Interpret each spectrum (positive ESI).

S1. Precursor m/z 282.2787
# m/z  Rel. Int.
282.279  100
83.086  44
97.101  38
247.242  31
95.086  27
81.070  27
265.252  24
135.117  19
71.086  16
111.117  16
A weak lead: FA 18:1 amide, C18H35NO, [M+H]+. Estimated probability 0.50. Retention time: 757 s.
Peak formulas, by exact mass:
- 71.086: C5H11+
- 81.070: C6H9+
- 83.086: C6H11+
- 95.086: C7H11+
- 97.101: C7H13+
- 111.117: C8H15+
- 135.117: C10H15+
- 247.242: C18H31+
- 265.252: C18H33O+
- 282.279: C18H36NO+ precursor

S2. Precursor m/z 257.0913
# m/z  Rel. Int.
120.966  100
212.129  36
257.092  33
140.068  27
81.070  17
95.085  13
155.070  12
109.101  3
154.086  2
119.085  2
Tentative composition C10H19NaO4P+. Much of the strong signal is not assigned to this ion. Retention time: 769 s.

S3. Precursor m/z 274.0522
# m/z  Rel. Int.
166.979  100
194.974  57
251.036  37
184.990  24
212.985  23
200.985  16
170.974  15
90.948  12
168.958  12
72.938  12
Reads as inorganic or metal-containing ion. Estimated probability 0.80. Retention time: 762 s.

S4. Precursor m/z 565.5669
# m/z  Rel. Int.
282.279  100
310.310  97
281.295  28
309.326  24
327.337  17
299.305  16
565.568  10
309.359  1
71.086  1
Likely N-[2-(hexadecanoylamino)ethyl]octadecanamide, CCCCCCCCCCCCCCCCCC(=O)NCCNC(=O)CCCCCCCCCCCCCCC or a close isomer (C36H72N2O2, [M+H]+). Likely class: Fatty Acyls. Estimated probability 0.73. Retention time: 860 s.
Peak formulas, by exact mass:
- 281.295: C18H37N2+
- 282.279: C18H36NO+
- 299.305: C18H39N2O+
- 309.326: C20H41N2+
- 310.310: C20H40NO+
- 327.337: C20H43N2O+
- 565.568: C36H73N2O2+ precursor
Structure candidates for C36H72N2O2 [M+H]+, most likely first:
- N-[2-(hexadecanoylamino)ethyl]octadecanamide, CCCCCCCCCCCCCCCCCC(=O)NCCNC(=O)CCCCCCCCCCCCCCC 73%
- none of these 27%

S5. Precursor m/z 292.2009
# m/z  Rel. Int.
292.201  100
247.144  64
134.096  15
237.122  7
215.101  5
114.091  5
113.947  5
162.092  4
Formula candidates: C16H26N3O2+ (70% of fragment height). Mass differences fit C2H7N to 247.144. Retention time: 898 s.

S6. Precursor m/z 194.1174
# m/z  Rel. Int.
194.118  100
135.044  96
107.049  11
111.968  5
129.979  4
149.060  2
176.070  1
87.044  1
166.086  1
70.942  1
Tentatively (4-carboxyphenyl)methyl-trimethylazanium, C[N+](C)(C)Cc1ccc(C(=O)O)cc1 or a related isomer (C11H16NO2, [M]+). Estimated probability 0.52. Retention time: 815 s.
Peak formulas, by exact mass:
- 107.049: C7H7O+
- 135.044: C8H7O2+
- 194.118: C11H16NO2+ precursor
Structure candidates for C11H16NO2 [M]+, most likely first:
- (4-carboxyphenyl)methyl-trimethylazanium, C[N+](C)(C)Cc1ccc(C(=O)O)cc1 46%
- (3-carboxyphenyl)methyl-trimethylazanium, C[N+](C)(C)Cc1cccc(C(=O)O)c1 6%
- none of these 48%

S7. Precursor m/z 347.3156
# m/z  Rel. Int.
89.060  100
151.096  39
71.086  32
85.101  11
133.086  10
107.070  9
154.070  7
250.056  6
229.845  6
Tentatively 2-[2-(2-tetradecoxyethoxy)ethoxy]ethanol, CCCCCCCCCCCCCCOCCOCCOCCO or a related isomer (C20H42O4, [M+H]+). Likely class: Organooxygen compounds. Estimated probability 0.70. Retention time: 861 s.
Peak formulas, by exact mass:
- 71.086: C5H11+
- 85.101: C6H13+
- 107.070: C4H11O3+
- 151.096: C6H15O4+
Structure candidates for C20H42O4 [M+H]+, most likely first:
- 2-[2-(2-tetradecoxyethoxy)ethoxy]ethanol, CCCCCCCCCCCCCCOCCOCCOCCO 70%
- none of these 30%

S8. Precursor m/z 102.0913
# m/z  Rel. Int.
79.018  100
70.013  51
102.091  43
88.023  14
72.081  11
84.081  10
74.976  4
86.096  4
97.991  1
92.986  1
The ion is C5H12NO+. Another ion of the same compound would help confirm this. Much of the strong signal is not assigned to this ion. Retention time: 929 s.

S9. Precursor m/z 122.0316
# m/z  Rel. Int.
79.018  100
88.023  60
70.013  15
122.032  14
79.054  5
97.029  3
Not annotated. Retention time: 762 s.

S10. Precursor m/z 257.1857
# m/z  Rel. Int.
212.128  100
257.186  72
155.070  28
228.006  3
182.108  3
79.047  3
Tentative composition C13H25N2O3+. A better scan would help confirm this. Estimated probability 0.71. Retention time: 883 s.
Peak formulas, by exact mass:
- 155.070: C8H11O3+
- 212.128: C11H18NO3+
- 257.186: C13H25N2O3+ precursor

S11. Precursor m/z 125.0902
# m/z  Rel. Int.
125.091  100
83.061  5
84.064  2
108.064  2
Tentative composition C6H10N3+. What was isolated is the M+1 isotope of that ion. Estimated probability 0.75. Retention time: 924 s.

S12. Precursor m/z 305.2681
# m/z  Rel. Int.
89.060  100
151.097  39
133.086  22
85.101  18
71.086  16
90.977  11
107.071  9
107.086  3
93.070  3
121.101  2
Tentatively 2-[2-(2-undecoxyethoxy)ethoxy]ethanol, CCCCCCCCCCCOCCOCCOCCO or a related isomer (C17H36O4, [M+H]+). Estimated probability 0.69. Retention time: 779 s.
Peak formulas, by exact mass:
- 71.086: C5H11+
- 85.101: C6H13+
- 107.071: C4H11O3+
- 151.097: C6H15O4+
Structure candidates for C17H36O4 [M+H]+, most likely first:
- 2-[2-(2-undecoxyethoxy)ethoxy]ethanol, CCCCCCCCCCCOCCOCCOCCO 69%
- 2-[2-[2-(2-methyldecoxy)ethoxy]ethoxy]ethanol, CCCCCCCCC(C)COCCOCCOCCO 4%
- none of these 27%

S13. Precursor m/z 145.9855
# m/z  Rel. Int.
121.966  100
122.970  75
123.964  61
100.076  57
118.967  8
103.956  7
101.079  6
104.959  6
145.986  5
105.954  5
Reads as inorganic or metal-containing ion. Estimated probability 0.80. Retention time: 804 s.

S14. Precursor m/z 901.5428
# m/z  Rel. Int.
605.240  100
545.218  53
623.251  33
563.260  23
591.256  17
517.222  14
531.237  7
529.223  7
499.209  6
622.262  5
C55H73N4O7+; most likely C55H72N4O7 as [M+H]+. No structure assigned. Estimated probability 0.85. Retention time: 854 s.
Peak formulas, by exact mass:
- 517.222: C31H33O7+
- 545.218: C33H29N4O4+
- 605.240: C35H33N4O6+
- 623.251: C35H35N4O7+
Structure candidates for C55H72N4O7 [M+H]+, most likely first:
- C=Cc1c(C)c2cc3nc(c4c5[nH]c(cc6nc(cc1[nH]2)C(C=O)=C6CC)c(C)c5C(=O)C4(O)C(=O)OC)C(CCC(=O)OCC=C(C)CCCC(C)CCCC(C)CCCC(C)C)C3C 30%
- C=Cc1c(C)c2cc3nc(c4c5[nH]c(cc6nc(cc1[nH]2)C(C=O)=C6CC)c(C)c5C(=O)C4C(=O)OC)C(CCC(=O)OCC=C(C)CCCC(C)CCCC(C)CCCC(C)C)C3(C)O (in silico) 3%
- none of these 67%

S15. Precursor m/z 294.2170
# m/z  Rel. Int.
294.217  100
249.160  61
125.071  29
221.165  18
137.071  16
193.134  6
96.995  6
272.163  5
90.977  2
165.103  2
Formula candidates: C16H28N3O2+ (67% of fragment height). Mass differences fit C2H7N to 249.160. Retention time: 793 s.

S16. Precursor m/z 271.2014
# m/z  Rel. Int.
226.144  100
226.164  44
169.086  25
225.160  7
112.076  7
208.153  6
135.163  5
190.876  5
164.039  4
Mass differences fit C2H7N to 226.144. Retention time: 892 s.

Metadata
Acquired on: Q Exactive
Method: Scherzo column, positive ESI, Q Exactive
Run type: blank
Dataset: Tomato Endophyte Positive Mode
Keywords: Tomato, Endophyte
